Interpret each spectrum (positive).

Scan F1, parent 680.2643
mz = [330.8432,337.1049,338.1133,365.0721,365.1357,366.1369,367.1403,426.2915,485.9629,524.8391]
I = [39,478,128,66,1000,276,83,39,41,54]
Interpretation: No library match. Formula candidates: C35H42N3O9S+ (score 0.13, explains 70%). Retention time: 744 s.

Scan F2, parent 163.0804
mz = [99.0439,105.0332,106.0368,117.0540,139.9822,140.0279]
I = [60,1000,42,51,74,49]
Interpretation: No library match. Formula: undetermined. Retention time: 747 s.

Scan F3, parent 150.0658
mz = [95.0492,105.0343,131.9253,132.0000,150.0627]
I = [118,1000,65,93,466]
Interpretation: Composition C7H8N3O+; not identified further. A better scan would help confirm this. Retention time: 749 s.

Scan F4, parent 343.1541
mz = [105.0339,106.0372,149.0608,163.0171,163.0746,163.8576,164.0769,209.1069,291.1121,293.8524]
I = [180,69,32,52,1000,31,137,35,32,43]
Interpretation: [M+H]+ of C20H22O5; a weak lead is Di(propylene glycol) dibenzoate, CC(COCC(C)OC(=O)c1ccccc1)OC(=O)c1ccccc1 or something close to it. A better scan would help confirm this. Retention time: 755 s.
Structure candidates for C20H22O5 [M+H]+, most likely first: Di(propylene glycol) dibenzoate, CC(COCC(C)OC(=O)c1ccccc1)OC(=O)c1ccccc1 46% | 2-(2-benzoyloxypropoxy)propyl benzoate, CC(COC(=O)c1ccccc1)OCC(C)OC(=O)c1ccccc1 6% | 3-(3-benzoyloxypropoxy)propyl benzoate, O=C(OCCCOCCCOC(=O)c1ccccc1)c1ccccc1 5% | none of these 43%
Peak assignments: 105.0339 = C7H5O+ | 163.0746 = C10H11O2+

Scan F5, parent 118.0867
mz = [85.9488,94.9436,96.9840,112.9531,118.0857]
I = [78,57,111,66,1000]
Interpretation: Composition C5H12NO2+; not identified further. A better scan would help confirm this. Retention time: 756 s.

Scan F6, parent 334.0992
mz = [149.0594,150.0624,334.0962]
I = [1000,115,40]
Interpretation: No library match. Formula: undetermined. Retention time: 766 s.

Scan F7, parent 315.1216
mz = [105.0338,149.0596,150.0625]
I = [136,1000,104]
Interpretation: [M+H]+ of C18H18O5; probably Diethylene glycol dibenzoate, O=C(OCCOCCOC(=O)c1ccccc1)c1ccccc1 or a near isomer. Retention time: 771 s.
Structure candidates for C18H18O5 [M+H]+, most likely first: Diethylene glycol dibenzoate, O=C(OCCOCCOC(=O)c1ccccc1)c1ccccc1 42% | none of these 58%
Peak assignments: 105.0338 = C7H5O+ | 149.0596 = C9H9O2+

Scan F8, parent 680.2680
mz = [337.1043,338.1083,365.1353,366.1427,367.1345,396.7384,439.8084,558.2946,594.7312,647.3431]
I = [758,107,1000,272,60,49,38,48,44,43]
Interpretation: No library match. Formula: undetermined. Retention time: 776 s.

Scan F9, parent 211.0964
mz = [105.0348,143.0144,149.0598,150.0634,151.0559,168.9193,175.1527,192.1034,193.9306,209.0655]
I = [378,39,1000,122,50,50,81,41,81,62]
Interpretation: [M+H]+ of C11H14O4, probably 2-(2-Hydroxyethoxy)ethyl benzoate, O=C(OCCOCCO)c1ccccc1. A better scan would help confirm this. Retention time: 777 s.
Structure candidates for C11H14O4 [M+H]+, most likely first: 2-(2-Hydroxyethoxy)ethyl benzoate, O=C(OCCOCCO)c1ccccc1 76% | none of these 24%
Peak assignments: 149.0598 = C9H9O2+ (*CCOC(=O)c1ccccc1)

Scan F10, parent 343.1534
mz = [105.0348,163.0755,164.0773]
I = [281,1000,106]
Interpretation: [M+H]+ of C20H22O5; best candidate, uncertain: Di(propylene glycol) dibenzoate, CC(COCC(C)OC(=O)c1ccccc1)OC(=O)c1ccccc1. Class: Benzene and substituted derivatives. A better scan would help confirm this. Retention time: 778 s.
Structure candidates for C20H22O5 [M+H]+, most likely first: Di(propylene glycol) dibenzoate, CC(COCC(C)OC(=O)c1ccccc1)OC(=O)c1ccccc1 58% | 2-(2-benzoyloxypropoxy)propyl benzoate, CC(COC(=O)c1ccccc1)OCC(C)OC(=O)c1ccccc1 7% | 3-(3-benzoyloxypropoxy)propyl benzoate, O=C(OCCCOCCCOC(=O)c1ccccc1)c1ccccc1 6% | 2-(1-benzoyloxypropan-2-yloxy)propyl benzoate, CC(COC(=O)c1ccccc1)OC(C)COC(=O)c1ccccc1 6% | none of these 23%
Peak assignments: 163.0755 = C10H11O2+

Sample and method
Sample origin: Homo sapiens
MS platform: maXis
Study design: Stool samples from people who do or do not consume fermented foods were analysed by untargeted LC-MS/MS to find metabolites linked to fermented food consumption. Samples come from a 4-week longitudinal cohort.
Run details: material: feces
Dataset: Danone fermentation study
